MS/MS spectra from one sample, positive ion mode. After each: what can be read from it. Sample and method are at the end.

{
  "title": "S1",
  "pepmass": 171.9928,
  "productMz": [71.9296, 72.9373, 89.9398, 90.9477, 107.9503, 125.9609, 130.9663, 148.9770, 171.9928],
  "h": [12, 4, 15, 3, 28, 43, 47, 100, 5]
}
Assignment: Reads as inorganic or metal-containing ion. (p = 0.80). It comes off at 6.4 min.

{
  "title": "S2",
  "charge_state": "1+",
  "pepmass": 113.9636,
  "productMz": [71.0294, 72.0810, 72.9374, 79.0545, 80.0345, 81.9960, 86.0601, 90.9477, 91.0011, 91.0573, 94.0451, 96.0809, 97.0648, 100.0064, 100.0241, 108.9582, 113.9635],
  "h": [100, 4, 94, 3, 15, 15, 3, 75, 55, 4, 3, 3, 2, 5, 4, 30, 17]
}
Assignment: Reads as iron adduct ion (FeC2H4NO+). (p = 0.97). It comes off at 6.4 min.

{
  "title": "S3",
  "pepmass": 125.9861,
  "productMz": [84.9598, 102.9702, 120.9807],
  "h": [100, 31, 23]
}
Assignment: Reads as calcium adduct ion (CaC3H4NO2+). (p = 0.65). It comes off at 6.4 min.

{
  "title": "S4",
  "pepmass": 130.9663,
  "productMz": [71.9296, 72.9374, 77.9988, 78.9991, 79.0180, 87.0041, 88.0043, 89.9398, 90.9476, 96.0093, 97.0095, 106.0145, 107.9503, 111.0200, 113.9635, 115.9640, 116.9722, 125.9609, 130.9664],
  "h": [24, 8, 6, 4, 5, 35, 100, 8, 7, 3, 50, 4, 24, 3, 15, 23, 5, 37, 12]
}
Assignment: Reads as iron adduct ion (FeC2H5NO2+). (p = 0.97). It comes off at 6.4 min.

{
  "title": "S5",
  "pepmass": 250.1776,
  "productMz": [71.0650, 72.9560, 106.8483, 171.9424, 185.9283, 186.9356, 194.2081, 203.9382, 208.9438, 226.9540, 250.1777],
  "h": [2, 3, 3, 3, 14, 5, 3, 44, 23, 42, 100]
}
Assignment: Reads as inorganic or metal-containing ion. (p = 0.80). It comes off at 6.7 min.

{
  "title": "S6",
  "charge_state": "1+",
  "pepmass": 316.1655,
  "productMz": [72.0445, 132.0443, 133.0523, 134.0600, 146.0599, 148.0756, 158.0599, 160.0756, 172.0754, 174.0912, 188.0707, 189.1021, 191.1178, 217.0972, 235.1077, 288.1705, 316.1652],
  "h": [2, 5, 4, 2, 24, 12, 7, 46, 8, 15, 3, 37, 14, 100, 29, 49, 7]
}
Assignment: Tentatively CC(C)C(NC(=O)N1CC2CC(C1)c1cccc(=O)n1C2)C(=O)O or a related isomer (C17H23N3O4, [M+H-H2O]+). Class: Lupin alkaloids. (p = 0.53). It comes off at 6.2 min.
Assigned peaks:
- 316.1652: precursor
- 288.1705: C16H22N3O2+
- 235.1077: C12H15N2O3+
- 217.0972: C12H13N2O2+
- 191.1178: C11H15N2O+
- 189.1021: C11H13N2O+
- 174.0912: C11H12NO+
- 172.0754: C11H10NO+
- 160.0756: C10H10NO+
- 158.0599: C10H8NO+
- 148.0756: C9H10NO+
- 146.0599: C9H8NO+
- 132.0443: C8H6NO+
Chance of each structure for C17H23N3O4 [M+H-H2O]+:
- 46% CC(C)C(NC(=O)N1CC2CC(C1)c1cccc(=O)n1C2)C(=O)O
- 54% other

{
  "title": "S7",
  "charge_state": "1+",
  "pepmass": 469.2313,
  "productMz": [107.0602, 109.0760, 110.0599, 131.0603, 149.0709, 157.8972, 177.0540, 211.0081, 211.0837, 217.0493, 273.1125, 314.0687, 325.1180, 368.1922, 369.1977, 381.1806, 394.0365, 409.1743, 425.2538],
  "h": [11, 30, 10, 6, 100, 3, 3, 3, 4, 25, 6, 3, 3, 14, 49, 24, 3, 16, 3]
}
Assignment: Formula: undetermined. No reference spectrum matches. It comes off at 6.6 min.

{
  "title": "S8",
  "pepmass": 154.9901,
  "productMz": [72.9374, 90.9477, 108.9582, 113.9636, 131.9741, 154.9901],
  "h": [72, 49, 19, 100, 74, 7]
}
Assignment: Reads as inorganic or metal-containing ion. (p = 0.80). It comes off at 6.4 min.

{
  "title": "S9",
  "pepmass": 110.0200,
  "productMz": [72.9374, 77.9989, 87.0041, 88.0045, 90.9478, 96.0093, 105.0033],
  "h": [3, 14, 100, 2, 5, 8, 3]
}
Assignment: Reads as magnesium adduct ion (MgC2H4N3O+). (p = 0.92). It comes off at 6.2 min.

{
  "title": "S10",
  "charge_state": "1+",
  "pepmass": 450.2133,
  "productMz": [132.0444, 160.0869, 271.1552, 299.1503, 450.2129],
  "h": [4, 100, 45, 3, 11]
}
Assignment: Tentatively CC(C)CC(NC(=O)N1CCn2c1nc1ccccc12)C(=O)NC(C(=O)O)c1ccccc1 or a related isomer (C24H27N5O4, [M+H]+). Class: Carboxylic acids and derivatives. (p = 0.65). It comes off at 6.7 min.
Assigned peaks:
- 450.2129: precursor
- 271.1552: C15H19N4O+
- 160.0869: C9H10N3+
Chance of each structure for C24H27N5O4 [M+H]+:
- 65% CC(C)CC(NC(=O)N1CCn2c1nc1ccccc12)C(=O)NC(C(=O)O)c1ccccc1
- 5% CCC(C)C(NC(=O)N1CCn2c1nc1ccccc12)C(=O)NC(C(=O)O)c1ccccc1 (in silico)
- 30% other

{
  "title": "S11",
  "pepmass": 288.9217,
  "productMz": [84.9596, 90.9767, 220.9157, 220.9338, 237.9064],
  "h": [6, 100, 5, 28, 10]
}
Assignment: Reads as inorganic or metal-containing ion. (p = 0.80). It comes off at 6.3 min.

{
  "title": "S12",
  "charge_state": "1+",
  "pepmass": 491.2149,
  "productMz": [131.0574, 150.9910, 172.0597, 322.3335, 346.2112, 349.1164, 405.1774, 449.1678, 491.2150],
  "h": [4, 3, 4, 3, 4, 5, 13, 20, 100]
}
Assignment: Ion formula probably C26H32N2NaO6+. (p = 0.50). It comes off at 6.6 min.
Assigned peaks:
- 491.2150: precursor
- 449.1678: C23H26N2NaO6+
- 405.1774: C22H26N2NaO4+
- 349.1164: C18H18N2NaO4+
- 172.0597: C7H10NO4+
- 131.0574: C6H8N2Na+

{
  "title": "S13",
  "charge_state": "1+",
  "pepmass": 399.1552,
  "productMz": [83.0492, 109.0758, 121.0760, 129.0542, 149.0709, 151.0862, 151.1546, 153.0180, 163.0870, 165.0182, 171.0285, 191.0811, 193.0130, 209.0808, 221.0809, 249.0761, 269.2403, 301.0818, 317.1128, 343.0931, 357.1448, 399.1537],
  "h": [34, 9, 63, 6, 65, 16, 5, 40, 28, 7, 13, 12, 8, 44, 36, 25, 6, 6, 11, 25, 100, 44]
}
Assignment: Tentatively CC(=O)Nc1cccc(NC(=O)COc2cc(O)c3c(c2)OC(C)(C)CC3=O)c1 or a related isomer (C21H22N2O6, [M+H]+). Class: Benzopyrans. (p = 0.52). It comes off at 6.6 min.
Assigned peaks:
- 399.1537: precursor
- 357.1448: C19H21N2O5+
- 343.0931: C17H15N2O6+
- 317.1128: C16H17N2O5+
- 301.0818: C15H13N2O5+
- 249.0761: C13H13O5+
- 221.0809: C12H13O4+
- 209.0808: C11H13O4+
- 193.0130: C9H5O5+
- 191.0811: C10H11N2O2+
- 171.0285: C7H7O5+
- 165.0182: C8H5O4+
- 163.0870: C9H11N2O+
- 153.0180: C7H5O4+
- 151.0862: C8H11N2O+
- 149.0709: C8H9N2O+
- 129.0542: C6H9O3+
- 121.0760: C7H9N2+
- 109.0758: C6H9N2+
- 83.0492: C5H7O+
Chance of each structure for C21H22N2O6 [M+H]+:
- 35% CC(=O)Nc1cccc(NC(=O)COc2cc(O)c3c(c2)OC(C)(C)CC3=O)c1
- 26% CC(=O)Nc1ccc(NC(=O)COc2cc(O)c3c(c2)OC(C)(C)CC3=O)cc1
- 39% other

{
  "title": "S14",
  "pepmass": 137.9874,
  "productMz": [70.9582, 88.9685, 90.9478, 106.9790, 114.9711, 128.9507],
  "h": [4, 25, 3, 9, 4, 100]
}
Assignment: Reads as inorganic or metal-containing ion. (p = 0.80). It comes off at 6.6 min.

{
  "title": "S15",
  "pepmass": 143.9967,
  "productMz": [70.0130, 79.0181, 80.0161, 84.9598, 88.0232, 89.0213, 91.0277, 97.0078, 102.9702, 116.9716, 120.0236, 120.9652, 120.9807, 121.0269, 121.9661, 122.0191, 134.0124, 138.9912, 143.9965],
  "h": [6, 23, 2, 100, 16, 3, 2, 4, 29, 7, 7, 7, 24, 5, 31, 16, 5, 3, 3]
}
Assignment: Reads as inorganic or metal-containing ion. (p = 0.80). It comes off at 6.5 min.

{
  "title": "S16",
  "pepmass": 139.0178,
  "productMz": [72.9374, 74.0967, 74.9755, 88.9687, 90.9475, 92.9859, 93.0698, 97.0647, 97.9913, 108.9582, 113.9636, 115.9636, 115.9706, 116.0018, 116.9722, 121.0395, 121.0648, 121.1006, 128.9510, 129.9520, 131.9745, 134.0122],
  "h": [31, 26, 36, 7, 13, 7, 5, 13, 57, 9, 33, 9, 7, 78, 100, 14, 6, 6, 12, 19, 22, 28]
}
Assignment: Reads as inorganic or metal-containing ion. (p = 0.80). It comes off at 6.5 min.

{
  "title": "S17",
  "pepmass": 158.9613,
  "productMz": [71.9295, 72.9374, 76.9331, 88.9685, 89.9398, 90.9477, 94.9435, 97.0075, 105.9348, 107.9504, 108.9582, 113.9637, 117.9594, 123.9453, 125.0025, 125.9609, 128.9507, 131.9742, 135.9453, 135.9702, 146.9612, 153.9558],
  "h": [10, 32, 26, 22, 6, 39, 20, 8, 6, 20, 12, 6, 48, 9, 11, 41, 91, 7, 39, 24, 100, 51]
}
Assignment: Reads as inorganic or metal-containing ion. (p = 0.80). It comes off at 6.3 min.

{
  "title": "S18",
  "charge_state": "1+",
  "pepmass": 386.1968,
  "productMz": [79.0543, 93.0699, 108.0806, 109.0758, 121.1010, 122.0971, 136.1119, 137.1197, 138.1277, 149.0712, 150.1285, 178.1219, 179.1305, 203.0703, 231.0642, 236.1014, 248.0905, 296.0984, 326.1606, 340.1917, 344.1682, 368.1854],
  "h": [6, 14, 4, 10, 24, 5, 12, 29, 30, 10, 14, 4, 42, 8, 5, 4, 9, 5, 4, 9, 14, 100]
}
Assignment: [M+H]+ of C22H27NO5; probably Cc1c(C)c2ccc(OCC(=O)N3CCC4(O)CCCCC4C3)cc2oc1=O or a near isomer. Class: Coumarins and derivatives. (p = 0.81). It comes off at 6.4 min.
Assigned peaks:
- 368.1854: C22H26NO4+
- 231.0642: C13H11O4+
- 203.0703: C12H11O3+
- 179.1305: C11H17NO+•
- 178.1219: C11H16NO+
- 150.1285: C10H16N+
- 138.1277: C9H16N+
- 136.1119: C9H14N+
- 122.0971: C8H12N+
- 121.1010: C9H13+
- 108.0806: C7H10N+
- 93.0699: C7H9+
- 79.0543: C6H7+

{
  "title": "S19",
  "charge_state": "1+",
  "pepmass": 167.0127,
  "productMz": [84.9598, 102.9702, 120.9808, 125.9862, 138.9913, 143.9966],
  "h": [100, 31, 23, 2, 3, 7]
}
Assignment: Reads as inorganic or metal-containing ion. (p = 0.80). It comes off at 6.5 min.

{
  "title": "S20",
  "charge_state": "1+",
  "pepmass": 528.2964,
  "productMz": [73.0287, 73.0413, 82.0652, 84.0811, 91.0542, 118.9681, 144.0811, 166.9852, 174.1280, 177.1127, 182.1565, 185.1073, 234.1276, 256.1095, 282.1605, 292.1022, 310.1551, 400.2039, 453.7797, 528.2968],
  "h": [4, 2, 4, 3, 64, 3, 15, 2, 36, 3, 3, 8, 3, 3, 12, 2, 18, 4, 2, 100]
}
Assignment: [M+H]+ of C31H37N5O3; probably CC(C)C(C(=O)NC1CCN(Cc2ccccc2)CC1)N1C(=O)N2CCc3c([nH]c4ccccc34)C2(C)C1=O or a near isomer. Class: Carboxylic acids and derivatives. (p = 0.76). It comes off at 6.2 min.
Assigned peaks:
- 528.2968: precursor
- 310.1551: C18H20N3O2+
- 282.1605: C17H20N3O+
- 234.1276: C17H16N+
- 185.1073: C12H13N2+
- 174.1280: C12H16N+
- 144.0811: C10H10N+
- 91.0542: C7H7+
- 84.0811: C5H10N+
- 82.0652: C5H8N+
- 73.0287: C3H5O2+
Chance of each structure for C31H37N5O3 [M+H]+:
- 76% CC(C)C(C(=O)NC1CCN(Cc2ccccc2)CC1)N1C(=O)N2CCc3c([nH]c4ccccc34)C2(C)C1=O
- 24% other

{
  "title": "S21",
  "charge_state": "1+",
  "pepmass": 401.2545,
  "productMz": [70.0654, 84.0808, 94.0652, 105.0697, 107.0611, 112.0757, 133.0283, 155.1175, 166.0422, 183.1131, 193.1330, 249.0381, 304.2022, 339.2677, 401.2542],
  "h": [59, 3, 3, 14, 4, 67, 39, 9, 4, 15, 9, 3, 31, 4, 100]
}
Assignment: Ranked ion formulas (unconfirmed): C22H33N4O3+ (89% of fragment height). Top candidate: [M+H]+ of C22H32N4O3. If C22H33N4O3+: main product ions: 304.2022 C17H26N3O2+, 193.1330 C11H17N2O+, 183.1131 C9H15N2O2+, 155.1175 C8H15N2O+, 133.0283 C8H5O2+, 112.0757 C6H10NO+, 107.0611 C6H7N2+, 105.0697 C8H9+, 94.0652 C6H8N+, 84.0808 C5H10N+, 70.0654 C4H8N+. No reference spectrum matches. It comes off at 6.4 min.

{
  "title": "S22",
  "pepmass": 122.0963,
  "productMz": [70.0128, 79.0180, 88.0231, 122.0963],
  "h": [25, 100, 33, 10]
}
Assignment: Ion formula probably C8H12N+. This spectrum alone may not be enough to confirm it. Much of the strong signal is not assigned to this ion. It comes off at 6.6 min.

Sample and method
MS platform: Q Exactive
Preparation in this study: Natural products mixture analysed on a Q Exactive with a 10 cm C18 column.
Study design: A mixture of natural products from the NIH collection was analysed by LC-MS on a Q Exactive.
Method: Q Exactive, C18 column 10 cm
Material: NIH natural products mixture
Dataset: NIH NP mixture UV
Tags: NIH Natural products
Repository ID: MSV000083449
